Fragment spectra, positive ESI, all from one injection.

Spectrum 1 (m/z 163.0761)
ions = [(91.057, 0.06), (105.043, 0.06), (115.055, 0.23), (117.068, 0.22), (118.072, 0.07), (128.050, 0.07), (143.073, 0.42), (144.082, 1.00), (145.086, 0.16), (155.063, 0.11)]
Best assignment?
Ion formula probably C10H11O2+. May be an in-source fragment. Much of the strong signal is not assigned to this ion. Retention 78 s.

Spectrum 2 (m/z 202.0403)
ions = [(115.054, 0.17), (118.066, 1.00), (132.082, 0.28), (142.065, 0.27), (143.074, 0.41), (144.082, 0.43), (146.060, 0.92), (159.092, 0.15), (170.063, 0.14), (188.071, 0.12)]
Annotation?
Small ions: 142.065 C10H8N+, 115.054 C9H7+. Retention 60 s.

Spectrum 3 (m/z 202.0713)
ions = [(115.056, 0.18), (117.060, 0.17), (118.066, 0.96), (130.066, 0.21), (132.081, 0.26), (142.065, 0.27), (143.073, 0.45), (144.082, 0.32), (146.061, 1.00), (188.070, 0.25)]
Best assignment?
Small ions: 132.081 C9H10N+. Retention 47 s.

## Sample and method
Source given for the study: food fermentation metagenome
Instrument: maXis
Preparation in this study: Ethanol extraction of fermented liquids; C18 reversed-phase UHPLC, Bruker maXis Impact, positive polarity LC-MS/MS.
Extract: ethanol
Method: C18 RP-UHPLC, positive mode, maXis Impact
Study: GFOP - Food - Plate3 fermentedLQ
Repository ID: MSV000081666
